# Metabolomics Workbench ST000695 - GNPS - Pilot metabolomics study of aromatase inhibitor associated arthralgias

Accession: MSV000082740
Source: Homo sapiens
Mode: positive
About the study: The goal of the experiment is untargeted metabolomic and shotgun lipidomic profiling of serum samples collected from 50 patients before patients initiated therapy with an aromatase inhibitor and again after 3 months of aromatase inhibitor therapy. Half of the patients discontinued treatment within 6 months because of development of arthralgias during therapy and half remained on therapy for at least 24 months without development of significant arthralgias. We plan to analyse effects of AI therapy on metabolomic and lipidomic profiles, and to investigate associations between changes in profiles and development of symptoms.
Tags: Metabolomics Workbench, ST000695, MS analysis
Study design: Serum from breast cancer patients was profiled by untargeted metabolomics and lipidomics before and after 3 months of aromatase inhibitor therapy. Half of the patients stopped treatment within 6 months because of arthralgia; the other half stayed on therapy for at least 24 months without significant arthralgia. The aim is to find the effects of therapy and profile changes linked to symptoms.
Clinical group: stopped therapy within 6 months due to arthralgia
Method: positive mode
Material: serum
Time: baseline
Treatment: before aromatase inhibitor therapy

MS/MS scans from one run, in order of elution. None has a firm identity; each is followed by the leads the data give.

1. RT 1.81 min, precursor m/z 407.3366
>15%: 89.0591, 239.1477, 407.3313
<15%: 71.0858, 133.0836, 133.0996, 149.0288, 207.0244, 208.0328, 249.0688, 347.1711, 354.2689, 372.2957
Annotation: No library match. No confident formula. By mass alone: 89.0591 C4H9O2+, 71.0858 C5H11+.

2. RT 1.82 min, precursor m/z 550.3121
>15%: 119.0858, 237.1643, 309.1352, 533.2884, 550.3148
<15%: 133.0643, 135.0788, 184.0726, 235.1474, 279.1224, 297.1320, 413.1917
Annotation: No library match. Candidate ion formulas, none certain: C28H44N3O8+ (score 0.28, explains 91%). Losses from the precursor: NH3 to 533.2884. By mass alone: 119.0858 C9H11+.

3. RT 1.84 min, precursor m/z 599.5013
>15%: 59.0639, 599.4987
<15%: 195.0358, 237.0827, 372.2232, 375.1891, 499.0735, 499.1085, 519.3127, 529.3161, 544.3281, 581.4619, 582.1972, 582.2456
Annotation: Ion formula probably C34H67N2O6+. Another ion of the same compound would help confirm this.

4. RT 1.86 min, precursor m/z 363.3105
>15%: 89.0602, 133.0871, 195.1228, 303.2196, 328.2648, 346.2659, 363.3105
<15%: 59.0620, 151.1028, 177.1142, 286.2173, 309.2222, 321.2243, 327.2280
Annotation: Ion C20H43O5+, likely [M+H]+ of C20H42O5; structure open. Class: Organooxygen compounds. (p = 0.90).
Peaks:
- m/z 195.1228 C8H19O5+
- m/z 363.3105 C20H43O5+ precursor
Ranked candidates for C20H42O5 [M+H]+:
- 3,6,9,12-Tetraoxatetracosan-1-ol, CCCCCCCCCCCCOCCOCCOCCOCCO 48%
- something else 52%

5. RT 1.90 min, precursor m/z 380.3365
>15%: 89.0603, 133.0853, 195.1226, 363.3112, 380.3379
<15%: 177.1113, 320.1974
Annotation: [M+NH4]+ of C20H42O5; probably 3,6,9,12-Tetraoxatetracosan-1-ol, CCCCCCCCCCCCOCCOCCOCCOCCO or a near isomer. (p = 0.79).
Peaks:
- m/z 195.1226 C8H19O5+
- m/z 363.3112 C20H43O5+
- m/z 380.3379 C20H46NO5+ precursor
Ranked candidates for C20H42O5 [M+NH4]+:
- 3,6,9,12-Tetraoxatetracosan-1-ol, CCCCCCCCCCCCOCCOCCOCCOCCO 79%
- 2-[2-[2-[2-(3-methylundecoxy)ethoxy]ethoxy]ethoxy]ethanol, CCCCCCCCC(C)CCOCCOCCOCCOCCO 4%
- something else 17%

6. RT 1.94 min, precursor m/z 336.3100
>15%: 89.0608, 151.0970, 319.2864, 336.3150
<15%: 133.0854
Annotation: [M+NH4]+ of C18H38O4; probably Triethylene Glycol Monododecyl Ether, CCCCCCCCCCCCOCCOCCOCCO or a near isomer. Class: Organooxygen compounds. (p = 0.80).
Peaks:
- m/z 151.0970 C6H15O4+
- m/z 319.2864 C18H39O4+
Ranked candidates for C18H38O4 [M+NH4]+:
- Triethylene Glycol Monododecyl Ether, CCCCCCCCCCCCOCCOCCOCCO 80%
- 2-[2-[2-(10-methylundecoxy)ethoxy]ethoxy]ethanol, CC(C)CCCCCCCCCOCCOCCOCCO 3%
- something else 17%

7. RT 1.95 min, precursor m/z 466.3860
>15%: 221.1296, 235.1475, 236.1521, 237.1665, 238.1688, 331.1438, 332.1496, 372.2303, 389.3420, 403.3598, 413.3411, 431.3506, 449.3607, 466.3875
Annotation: Ion formula probably C28H52NO4+. (p = 0.75).
Peaks:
- m/z 235.1475 C18H19+
- m/z 389.3420 C26H45O2+
- m/z 403.3598 C27H47O2+
- m/z 413.3411 C28H45O2+
- m/z 431.3506 C28H47O3+
- m/z 449.3607 C28H49O4+
- m/z 466.3875 C28H52NO4+ precursor
Ranked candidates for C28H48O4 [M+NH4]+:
- CC(C)CCCC(C)C1CCC2C(CC(=O)O)C(C3(C)CCC(O)CC3=O)CCC2(C)C1 11%
- octacos-18-ene-2,3,10,16-tetrone, CCCCCCCCCC=CCC(=O)CCCCCC(=O)CCCCCCC(=O)C(C)=O 7%
- something else 82%

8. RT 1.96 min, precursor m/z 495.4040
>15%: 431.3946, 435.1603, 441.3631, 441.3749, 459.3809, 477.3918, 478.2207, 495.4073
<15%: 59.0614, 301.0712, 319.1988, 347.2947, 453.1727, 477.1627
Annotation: Ion formula probably C30H55O5+.
